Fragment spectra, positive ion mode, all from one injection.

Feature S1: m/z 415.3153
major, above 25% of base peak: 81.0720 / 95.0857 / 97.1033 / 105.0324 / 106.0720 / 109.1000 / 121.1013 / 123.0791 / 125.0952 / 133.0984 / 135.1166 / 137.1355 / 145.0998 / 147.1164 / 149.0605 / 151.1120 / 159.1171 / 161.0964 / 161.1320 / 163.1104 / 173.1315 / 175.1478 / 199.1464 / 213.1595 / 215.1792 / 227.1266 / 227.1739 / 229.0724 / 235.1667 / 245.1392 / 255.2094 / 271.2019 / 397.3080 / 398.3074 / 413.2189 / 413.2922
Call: Tentative composition C27H41O3+. The selected precursor is its M+2 isotope peak. Retention 328 s.

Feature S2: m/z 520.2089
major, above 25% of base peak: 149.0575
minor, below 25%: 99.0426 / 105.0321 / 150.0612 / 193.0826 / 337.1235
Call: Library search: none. Candidate ion formulas, none certain: C24H36NNaO8P+ (95% of fragment height). Retention 372 s.

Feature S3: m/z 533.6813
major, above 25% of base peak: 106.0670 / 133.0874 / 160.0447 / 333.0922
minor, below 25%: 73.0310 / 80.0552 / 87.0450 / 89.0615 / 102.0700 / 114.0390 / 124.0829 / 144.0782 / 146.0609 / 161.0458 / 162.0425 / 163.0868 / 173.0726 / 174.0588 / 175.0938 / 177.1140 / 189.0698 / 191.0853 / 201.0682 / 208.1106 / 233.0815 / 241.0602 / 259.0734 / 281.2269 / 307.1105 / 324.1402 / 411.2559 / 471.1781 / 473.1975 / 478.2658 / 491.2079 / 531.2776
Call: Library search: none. Formula: undetermined. By mass alone: 89.0615 C4H9O2+, 87.0450 C4H7O2+. Commonly read as 89.0615 (polyethylene glycol unit), though other structures fit. Retention 260 s.

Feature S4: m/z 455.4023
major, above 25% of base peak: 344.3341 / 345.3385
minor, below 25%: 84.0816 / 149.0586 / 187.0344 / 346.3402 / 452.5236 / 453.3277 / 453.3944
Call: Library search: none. Candidate ion formulas, none certain: C30H51N2O+ (69% of fragment height). Top candidate: [M+H]+ of C30H50N2O. If C30H51N2O+: fragment formulas: 344.3341 C24H42N+, 84.0816 C5H10N+. Retention 631 s.

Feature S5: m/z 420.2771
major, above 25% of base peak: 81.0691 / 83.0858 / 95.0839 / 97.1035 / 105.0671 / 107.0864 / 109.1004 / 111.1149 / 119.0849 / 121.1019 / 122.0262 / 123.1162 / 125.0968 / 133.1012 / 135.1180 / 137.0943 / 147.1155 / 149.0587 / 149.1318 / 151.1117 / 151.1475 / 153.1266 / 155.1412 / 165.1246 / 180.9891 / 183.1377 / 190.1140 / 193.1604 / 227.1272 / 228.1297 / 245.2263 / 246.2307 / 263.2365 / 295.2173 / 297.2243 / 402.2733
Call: Tentative composition C24H38NO5+. A better scan would help confirm this. (p = 0.78). Retention 315 s.
Peaks:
297.2243 C21H29O+
263.2365 C18H31O+
245.2263 C18H29+
227.1272 C12H19O4+
193.1604 C13H21O+
183.1377 C11H19O2+
153.1266 C10H17O+
151.1475 C11H19+
151.1117 C10H15O+
149.1318 C11H17+
135.1180 C10H15+
133.1012 C10H13+
125.0968 C8H13O+
123.1162 C9H15+
121.1019 C9H13+
119.0849 C9H11+
109.1004 C8H13+
107.0864 C8H11+
97.1035 C7H13+
83.0858 C6H11+
81.0691 C6H9+

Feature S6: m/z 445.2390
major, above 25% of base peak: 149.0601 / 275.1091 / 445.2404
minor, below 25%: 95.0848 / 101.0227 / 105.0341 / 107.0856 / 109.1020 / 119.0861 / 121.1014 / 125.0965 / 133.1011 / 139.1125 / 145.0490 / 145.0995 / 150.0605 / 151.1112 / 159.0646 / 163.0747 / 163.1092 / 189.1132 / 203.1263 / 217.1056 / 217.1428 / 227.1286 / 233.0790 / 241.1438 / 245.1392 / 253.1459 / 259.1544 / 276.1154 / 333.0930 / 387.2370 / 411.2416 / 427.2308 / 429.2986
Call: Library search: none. Candidate ion formulas, none certain: C21H37N2O6S+ (94% of fragment height). Mass differences fit H2O to 427.2308. Retention 303 s.

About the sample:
Source: Homo sapiens
Acquired on: maXis
Study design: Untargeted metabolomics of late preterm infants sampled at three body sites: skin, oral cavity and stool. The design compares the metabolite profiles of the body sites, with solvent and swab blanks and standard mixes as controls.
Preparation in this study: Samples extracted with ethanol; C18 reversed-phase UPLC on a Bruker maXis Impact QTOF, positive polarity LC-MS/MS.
Material: feces
Clinical group: healthy late preterm infant
Method: C18 RP-UPLC maXis Impact positive mode
Tags: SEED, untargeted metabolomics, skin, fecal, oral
